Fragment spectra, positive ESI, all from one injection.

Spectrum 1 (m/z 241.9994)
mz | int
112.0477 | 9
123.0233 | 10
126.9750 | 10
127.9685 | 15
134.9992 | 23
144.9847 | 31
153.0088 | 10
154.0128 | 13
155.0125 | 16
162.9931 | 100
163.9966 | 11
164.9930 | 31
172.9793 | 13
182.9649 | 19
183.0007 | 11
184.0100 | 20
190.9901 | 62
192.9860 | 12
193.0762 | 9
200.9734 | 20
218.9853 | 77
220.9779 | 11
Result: Likely inorganic or metal-containing ion. This scan alone may not settle the call. RT = 0.3 min

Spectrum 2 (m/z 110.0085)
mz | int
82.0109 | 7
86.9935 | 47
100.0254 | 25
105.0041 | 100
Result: Reads as magnesium adduct ion (MgC3H4NO2+). RT = 0.3 min

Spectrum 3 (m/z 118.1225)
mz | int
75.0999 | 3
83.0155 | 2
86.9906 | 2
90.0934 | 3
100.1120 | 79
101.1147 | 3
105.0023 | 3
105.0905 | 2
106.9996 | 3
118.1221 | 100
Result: Likely formula C6H15NO ([M+H]+, ion C6H16NO+). This scan alone may not settle the call. RT = 0.3 min.
Ranked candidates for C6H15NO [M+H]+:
  N,N-Diethylethanolamine, CCN(CC)CCO (0.33)
  1-(dimethylamino)-2-methylpropan-2-ol, CN(C)CC(C)(C)O (0.04)
  3-(methylamino)pentan-3-ol, CCC(O)(CC)NC (0.03)
  none of these (0.60)
Fragment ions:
  118.1221: C6H16NO+ (precursor)
  100.1120: C6H14N+ loss of H2O

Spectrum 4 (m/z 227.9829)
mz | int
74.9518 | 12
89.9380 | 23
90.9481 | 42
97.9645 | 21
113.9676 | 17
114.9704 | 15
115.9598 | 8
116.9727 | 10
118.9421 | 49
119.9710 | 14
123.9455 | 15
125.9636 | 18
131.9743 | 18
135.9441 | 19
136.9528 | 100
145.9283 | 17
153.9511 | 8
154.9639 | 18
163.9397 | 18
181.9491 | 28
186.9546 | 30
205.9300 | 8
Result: Likely inorganic or metal-containing ion. RT = 0.2 min

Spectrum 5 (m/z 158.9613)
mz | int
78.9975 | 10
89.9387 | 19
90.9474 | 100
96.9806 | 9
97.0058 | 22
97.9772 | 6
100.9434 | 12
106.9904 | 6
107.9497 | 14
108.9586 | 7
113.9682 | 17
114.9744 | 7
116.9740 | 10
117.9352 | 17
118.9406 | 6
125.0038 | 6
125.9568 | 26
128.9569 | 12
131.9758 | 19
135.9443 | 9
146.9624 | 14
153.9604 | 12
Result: Likely inorganic or metal-containing ion. RT = 0.2 min

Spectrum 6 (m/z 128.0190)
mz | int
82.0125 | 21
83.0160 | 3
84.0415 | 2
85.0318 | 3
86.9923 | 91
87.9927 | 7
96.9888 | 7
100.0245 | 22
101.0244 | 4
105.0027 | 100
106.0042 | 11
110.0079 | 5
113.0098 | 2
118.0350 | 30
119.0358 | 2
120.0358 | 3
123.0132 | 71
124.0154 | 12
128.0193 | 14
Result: Reads as magnesium adduct ion (MgC3H6NO3+). RT = 0.3 min

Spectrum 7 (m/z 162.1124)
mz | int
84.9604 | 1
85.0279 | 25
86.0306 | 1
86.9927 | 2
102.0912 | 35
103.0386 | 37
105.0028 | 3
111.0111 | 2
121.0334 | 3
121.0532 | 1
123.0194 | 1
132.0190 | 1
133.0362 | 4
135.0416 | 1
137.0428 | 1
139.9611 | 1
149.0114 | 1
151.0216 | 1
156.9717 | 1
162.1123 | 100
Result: The ion is C7H16NO3+. This scan alone may not settle the call. RT = 0.3 min.
Fragment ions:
  162.1123: C7H16NO3+ (precursor)
  103.0386: C4H7O3+ loss of C3H9N
  102.0912: C5H12NO+ loss of C2H4O2
  85.0279: C4H5O2+ loss of C3H11NO

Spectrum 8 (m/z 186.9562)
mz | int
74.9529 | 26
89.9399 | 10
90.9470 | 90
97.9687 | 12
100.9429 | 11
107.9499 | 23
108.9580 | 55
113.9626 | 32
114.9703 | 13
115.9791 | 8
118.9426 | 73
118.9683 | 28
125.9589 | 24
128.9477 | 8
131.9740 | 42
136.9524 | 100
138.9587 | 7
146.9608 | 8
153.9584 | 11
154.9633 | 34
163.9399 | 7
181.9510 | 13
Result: Likely inorganic or metal-containing ion. RT = 0.2 min

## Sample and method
Sample origin: Mus musculus
Instrument: maXis
Material: heart tissue
Health: uninfected control
Dataset: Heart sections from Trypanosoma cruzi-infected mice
